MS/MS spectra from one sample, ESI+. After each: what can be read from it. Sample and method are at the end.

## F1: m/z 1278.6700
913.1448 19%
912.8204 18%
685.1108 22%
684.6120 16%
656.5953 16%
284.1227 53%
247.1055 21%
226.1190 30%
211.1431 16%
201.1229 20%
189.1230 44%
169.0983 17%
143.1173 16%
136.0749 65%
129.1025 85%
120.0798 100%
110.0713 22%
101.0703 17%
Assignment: By mass alone: 101.0703 C4H9N2O+. No confident formula. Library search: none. It comes off at 396 s.

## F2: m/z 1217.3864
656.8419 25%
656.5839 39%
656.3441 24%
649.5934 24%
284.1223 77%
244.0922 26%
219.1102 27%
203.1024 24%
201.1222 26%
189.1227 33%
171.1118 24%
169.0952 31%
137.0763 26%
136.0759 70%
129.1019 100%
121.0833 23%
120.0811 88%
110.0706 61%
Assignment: No confident formula. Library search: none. It comes off at 396 s.

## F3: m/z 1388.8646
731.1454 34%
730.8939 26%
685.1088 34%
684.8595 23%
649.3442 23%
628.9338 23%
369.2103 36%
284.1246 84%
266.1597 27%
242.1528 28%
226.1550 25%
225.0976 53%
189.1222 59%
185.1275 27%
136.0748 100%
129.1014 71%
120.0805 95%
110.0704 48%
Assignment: No confident formula. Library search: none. It comes off at 394 s.

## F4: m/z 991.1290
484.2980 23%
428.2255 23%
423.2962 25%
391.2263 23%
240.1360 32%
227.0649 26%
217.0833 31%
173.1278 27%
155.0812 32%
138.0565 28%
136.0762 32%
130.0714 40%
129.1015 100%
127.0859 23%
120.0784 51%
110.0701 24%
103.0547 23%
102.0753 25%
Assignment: By mass alone: 136.0762 C8H10NO+, 103.0547 C8H7+. No confident formula. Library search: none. It comes off at 374 s.

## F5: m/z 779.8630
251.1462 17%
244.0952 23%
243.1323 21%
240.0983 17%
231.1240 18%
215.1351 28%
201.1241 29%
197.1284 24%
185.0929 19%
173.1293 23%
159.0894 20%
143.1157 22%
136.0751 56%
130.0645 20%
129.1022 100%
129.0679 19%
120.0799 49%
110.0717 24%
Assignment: By mass alone: 130.0645 C9H8N+. No confident formula. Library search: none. It comes off at 387 s.

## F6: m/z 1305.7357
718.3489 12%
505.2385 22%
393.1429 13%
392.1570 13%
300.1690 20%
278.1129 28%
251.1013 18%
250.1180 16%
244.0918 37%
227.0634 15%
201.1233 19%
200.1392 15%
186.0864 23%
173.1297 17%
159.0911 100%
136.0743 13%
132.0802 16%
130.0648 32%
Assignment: By mass alone: 132.0802 C9H10N+, 130.0648 C9H8N+. No confident formula. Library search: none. It comes off at 383 s.

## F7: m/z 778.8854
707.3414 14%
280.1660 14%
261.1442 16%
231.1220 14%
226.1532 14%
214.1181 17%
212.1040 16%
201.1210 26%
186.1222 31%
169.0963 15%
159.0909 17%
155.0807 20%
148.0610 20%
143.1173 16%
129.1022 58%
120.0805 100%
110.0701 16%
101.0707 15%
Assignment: By mass alone: 159.0909 C10H11N2+, 101.0707 C4H9N2O+. No confident formula. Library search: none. It comes off at 355 s.

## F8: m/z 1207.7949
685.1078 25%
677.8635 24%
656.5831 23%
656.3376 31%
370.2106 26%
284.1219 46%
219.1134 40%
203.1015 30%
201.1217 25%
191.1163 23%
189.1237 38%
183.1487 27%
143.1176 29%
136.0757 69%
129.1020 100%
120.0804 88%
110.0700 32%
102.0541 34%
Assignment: By mass alone: 102.0541 C4H8NO2+. No confident formula. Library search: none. It comes off at 395 s.

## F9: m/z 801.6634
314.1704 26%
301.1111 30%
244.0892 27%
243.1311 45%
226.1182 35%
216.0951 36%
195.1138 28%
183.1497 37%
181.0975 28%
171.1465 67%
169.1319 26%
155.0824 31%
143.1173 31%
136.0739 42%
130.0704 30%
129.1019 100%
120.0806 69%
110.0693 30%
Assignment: No confident formula. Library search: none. It comes off at 352 s.

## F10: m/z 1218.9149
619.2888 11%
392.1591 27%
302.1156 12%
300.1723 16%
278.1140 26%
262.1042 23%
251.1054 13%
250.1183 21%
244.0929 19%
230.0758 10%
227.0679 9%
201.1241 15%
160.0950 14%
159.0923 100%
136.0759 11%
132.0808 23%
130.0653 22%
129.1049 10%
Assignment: By mass alone: 132.0808 C9H10N+, 130.0653 C9H8N+. No confident formula. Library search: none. It comes off at 376 s.

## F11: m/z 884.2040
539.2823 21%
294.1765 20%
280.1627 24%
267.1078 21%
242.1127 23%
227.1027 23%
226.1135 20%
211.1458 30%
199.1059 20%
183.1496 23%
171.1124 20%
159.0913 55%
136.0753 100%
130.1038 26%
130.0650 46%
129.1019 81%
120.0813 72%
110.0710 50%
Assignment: By mass alone: 130.0650 C9H8N+. No confident formula. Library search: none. It comes off at 391 s.

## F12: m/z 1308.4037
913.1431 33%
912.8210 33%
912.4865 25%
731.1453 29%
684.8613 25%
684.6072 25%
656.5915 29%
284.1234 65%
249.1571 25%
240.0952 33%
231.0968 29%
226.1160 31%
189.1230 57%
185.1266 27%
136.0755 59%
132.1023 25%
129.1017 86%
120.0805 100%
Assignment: By mass alone: 132.1023 C6H14NO2+. No confident formula. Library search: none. It comes off at 393 s.

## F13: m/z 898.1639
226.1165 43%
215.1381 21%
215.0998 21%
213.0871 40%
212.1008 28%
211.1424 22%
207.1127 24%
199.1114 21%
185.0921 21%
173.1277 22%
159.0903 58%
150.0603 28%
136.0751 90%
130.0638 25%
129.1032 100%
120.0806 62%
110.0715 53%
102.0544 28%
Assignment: By mass alone: 102.0544 C4H8NO2+. No confident formula. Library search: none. It comes off at 388 s.

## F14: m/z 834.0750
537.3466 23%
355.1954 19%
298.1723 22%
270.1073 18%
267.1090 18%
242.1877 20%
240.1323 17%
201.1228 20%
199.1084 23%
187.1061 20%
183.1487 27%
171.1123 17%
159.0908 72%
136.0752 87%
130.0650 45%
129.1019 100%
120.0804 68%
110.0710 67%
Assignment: By mass alone: 130.0650 C9H8N+. No confident formula. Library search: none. It comes off at 389 s.

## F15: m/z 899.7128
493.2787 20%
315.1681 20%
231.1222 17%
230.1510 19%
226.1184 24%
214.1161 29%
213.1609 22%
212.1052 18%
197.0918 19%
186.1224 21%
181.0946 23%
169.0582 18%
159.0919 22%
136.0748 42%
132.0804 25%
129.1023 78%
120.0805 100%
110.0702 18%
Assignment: By mass alone: 132.0804 C9H10N+. No confident formula. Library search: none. It comes off at 355 s.

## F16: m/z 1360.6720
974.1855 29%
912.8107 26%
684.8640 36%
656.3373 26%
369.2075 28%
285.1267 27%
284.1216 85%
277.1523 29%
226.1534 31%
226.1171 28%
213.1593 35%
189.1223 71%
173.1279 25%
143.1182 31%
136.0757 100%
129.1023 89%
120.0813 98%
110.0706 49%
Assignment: By mass alone: 143.1182 C7H15N2O+. No confident formula. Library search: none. It comes off at 395 s.

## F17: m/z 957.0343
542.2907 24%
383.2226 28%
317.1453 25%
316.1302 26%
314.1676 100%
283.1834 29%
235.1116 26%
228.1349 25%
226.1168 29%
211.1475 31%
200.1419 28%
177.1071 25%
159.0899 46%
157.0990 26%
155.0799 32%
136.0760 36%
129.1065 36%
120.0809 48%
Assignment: By mass alone: 136.0760 C8H10NO+. No confident formula. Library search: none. It comes off at 346 s.

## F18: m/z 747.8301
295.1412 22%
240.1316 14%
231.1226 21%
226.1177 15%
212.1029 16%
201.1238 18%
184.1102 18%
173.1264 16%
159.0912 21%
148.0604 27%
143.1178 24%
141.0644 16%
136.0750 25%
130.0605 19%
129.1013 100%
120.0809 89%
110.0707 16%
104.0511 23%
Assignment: No confident formula. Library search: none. It comes off at 364 s.

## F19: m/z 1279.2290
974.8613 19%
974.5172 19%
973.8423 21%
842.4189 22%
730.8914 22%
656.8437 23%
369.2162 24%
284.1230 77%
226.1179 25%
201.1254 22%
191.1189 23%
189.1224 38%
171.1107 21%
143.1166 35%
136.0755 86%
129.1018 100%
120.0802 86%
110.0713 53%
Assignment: No confident formula. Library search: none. It comes off at 394 s.

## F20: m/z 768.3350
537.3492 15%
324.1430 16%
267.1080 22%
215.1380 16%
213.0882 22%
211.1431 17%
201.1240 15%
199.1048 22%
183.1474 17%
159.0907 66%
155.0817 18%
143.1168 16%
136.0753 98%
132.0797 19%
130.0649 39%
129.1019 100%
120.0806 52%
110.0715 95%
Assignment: By mass alone: 130.0649 C9H8N+. No confident formula. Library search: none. It comes off at 389 s.

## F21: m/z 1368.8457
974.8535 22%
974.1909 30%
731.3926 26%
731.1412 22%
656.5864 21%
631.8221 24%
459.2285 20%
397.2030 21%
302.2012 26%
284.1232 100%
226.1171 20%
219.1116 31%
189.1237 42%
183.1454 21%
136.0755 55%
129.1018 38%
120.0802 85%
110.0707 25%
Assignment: No confident formula. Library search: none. It comes off at 397 s.

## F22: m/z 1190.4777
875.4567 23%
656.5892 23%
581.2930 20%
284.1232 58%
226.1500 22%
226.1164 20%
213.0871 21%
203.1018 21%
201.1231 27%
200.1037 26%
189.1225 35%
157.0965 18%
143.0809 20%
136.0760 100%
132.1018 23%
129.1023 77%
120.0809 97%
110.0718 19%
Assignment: No confident formula. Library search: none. It comes off at 398 s.

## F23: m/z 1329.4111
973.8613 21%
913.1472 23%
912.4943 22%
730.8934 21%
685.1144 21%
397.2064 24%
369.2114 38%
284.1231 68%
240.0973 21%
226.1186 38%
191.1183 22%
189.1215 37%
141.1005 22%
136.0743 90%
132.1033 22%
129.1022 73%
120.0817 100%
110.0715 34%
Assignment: No confident formula. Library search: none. It comes off at 396 s.

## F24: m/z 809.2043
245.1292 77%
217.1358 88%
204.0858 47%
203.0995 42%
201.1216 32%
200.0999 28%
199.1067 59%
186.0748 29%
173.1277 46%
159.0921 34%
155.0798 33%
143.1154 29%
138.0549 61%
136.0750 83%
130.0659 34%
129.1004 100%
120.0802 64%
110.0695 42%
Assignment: By mass alone: 130.0659 C9H8N+. No confident formula. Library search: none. It comes off at 367 s.

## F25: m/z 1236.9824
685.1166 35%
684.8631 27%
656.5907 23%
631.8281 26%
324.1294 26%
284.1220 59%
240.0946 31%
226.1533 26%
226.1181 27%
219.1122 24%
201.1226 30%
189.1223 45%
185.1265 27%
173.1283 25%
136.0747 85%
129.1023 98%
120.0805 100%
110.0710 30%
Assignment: No confident formula. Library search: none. It comes off at 394 s.

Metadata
Organism or sample type: Homo sapiens
Instrument: maXis
Preparation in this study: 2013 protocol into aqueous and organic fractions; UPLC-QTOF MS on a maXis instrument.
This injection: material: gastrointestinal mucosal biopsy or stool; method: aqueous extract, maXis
Title: Human dataset
Keywords: Human, Gastrointestinal tract
Accession: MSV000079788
